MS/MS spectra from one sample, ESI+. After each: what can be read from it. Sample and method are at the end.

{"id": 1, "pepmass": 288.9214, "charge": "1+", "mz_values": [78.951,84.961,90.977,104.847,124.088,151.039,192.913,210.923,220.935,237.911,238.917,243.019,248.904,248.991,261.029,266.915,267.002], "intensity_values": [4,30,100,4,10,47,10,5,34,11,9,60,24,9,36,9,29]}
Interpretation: Reads as inorganic or metal-containing ion. tR 108 s.

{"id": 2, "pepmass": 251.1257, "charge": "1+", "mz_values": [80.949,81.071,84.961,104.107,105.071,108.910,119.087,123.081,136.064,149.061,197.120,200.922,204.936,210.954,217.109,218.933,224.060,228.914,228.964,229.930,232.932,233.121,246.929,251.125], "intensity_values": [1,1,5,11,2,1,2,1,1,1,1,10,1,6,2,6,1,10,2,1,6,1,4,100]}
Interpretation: Composition C12H20NaO4+; not identified further. Another ion of the same compound would help confirm this. tR 108 s.

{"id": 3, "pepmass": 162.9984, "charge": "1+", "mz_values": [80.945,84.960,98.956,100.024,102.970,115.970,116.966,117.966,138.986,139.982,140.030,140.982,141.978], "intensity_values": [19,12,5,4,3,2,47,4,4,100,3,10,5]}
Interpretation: Reads as inorganic or metal-containing ion. tR 110 s.

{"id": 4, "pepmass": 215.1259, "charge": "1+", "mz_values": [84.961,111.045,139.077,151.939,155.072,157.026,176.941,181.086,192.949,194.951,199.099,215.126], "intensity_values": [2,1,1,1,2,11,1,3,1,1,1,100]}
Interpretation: Ion formula probably C9H20NaO4+. Another ion of the same compound would help confirm this. tR 110 s.

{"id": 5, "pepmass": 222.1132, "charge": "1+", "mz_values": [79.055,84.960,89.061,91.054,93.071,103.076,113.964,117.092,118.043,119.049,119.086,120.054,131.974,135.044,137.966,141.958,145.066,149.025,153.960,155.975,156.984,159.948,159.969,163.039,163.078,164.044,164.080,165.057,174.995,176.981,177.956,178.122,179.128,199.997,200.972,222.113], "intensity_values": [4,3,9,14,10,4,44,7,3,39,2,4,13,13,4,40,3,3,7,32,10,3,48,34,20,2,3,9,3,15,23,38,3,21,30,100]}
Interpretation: Composition C12H16NO3+; not identified further. A better scan would help confirm this. Some main peaks are unassigned, so the spectrum may be mixed. tR 111 s.

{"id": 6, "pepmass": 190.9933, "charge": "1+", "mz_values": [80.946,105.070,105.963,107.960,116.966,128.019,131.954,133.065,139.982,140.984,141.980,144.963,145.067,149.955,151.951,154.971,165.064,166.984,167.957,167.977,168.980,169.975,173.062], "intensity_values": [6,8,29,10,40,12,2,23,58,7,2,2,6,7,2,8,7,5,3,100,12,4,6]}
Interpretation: Reads as inorganic or metal-containing ion. tR 111 s.

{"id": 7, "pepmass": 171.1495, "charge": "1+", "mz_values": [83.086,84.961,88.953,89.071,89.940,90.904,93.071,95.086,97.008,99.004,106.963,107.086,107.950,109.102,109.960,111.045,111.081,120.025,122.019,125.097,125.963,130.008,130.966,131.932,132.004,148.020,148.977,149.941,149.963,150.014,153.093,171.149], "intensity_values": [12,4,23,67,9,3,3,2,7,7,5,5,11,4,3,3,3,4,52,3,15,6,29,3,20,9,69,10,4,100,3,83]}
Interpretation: Ion formula probably C9H19N2O+. The call may need more than this one scan. Some main peaks are unassigned, so the spectrum may be mixed. tR 112 s.

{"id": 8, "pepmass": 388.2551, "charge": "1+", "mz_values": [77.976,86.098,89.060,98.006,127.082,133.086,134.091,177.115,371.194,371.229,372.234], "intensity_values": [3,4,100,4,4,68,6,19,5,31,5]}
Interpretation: [M+NH4]+ of C16H34O9, probably Octaethylene glycol, OCCOCCOCCOCCOCCOCCOCCOCCO. tR 112 s.
Peak assignments: 371.229 C16H35O9+; 177.115 C11H15NO+•; 133.086 C6H13O3+ from *CCOCCOCCO; 89.060 C4H9O2+ from *CCOCCO
Structure candidates for C16H34O9 [M+NH4]+, most likely first: 90% Octaethylene glycol, OCCOCCOCCOCCOCCOCCOCCOCCO; 10% not listed

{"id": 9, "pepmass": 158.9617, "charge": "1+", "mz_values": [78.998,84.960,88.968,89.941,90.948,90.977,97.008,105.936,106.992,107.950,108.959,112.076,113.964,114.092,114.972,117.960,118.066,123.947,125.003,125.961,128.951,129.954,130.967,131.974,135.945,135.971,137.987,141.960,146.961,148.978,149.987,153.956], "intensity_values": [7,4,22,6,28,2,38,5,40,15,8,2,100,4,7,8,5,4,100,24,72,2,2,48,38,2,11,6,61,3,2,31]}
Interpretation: Reads as inorganic or metal-containing ion. tR 113 s.

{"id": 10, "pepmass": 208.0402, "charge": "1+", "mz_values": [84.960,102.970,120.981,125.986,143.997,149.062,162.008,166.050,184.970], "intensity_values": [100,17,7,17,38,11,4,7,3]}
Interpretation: Likely calcium adduct ion: CaC7H10N3O2+. tR 113 s.

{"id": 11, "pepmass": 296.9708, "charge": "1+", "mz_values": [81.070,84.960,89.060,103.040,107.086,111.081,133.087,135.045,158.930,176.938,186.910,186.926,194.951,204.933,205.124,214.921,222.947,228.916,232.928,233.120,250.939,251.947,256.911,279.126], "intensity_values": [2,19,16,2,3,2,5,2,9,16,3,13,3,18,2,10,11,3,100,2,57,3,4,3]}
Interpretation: Reads as inorganic or metal-containing ion. tR 113 s.

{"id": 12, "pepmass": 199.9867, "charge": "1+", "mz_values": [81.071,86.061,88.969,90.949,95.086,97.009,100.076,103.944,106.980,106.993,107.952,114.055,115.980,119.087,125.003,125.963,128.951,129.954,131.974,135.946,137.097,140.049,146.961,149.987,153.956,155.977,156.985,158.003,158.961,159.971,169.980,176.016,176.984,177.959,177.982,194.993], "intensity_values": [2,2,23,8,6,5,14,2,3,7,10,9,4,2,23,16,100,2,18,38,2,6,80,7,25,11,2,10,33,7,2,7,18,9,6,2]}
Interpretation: Reads as inorganic or metal-containing ion. tR 114 s.

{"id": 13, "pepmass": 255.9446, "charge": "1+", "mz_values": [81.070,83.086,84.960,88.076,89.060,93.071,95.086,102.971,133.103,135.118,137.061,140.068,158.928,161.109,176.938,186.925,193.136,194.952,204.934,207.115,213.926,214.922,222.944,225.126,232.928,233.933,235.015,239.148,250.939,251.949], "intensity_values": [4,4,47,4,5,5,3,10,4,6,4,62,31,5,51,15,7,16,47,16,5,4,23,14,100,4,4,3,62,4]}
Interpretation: Reads as inorganic or metal-containing ion. tR 114 s.

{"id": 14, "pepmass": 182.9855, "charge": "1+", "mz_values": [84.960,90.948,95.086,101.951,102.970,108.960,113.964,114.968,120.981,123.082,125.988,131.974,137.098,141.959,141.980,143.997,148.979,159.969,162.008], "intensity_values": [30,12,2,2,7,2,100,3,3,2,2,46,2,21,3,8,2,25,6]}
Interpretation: Reads as inorganic or metal-containing ion. tR 115 s.

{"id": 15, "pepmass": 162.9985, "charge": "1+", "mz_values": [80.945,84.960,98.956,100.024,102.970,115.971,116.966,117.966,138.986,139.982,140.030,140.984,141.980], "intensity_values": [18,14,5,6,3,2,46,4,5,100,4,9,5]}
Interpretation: Reads as inorganic or metal-containing ion. tR 115 s.

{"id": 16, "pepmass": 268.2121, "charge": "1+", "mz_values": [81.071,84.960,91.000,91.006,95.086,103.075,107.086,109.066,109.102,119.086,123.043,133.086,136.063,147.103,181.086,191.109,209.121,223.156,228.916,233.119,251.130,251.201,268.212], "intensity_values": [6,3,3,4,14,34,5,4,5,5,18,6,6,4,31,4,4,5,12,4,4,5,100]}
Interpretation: Ion formula probably C12H30NO5+. tR 115 s.

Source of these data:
Organism: Zea mays
Instrument: Q-Exactive
Preparation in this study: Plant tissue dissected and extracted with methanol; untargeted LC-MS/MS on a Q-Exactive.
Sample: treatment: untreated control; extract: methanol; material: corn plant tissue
Study: Corn-Bacillus Interaction V
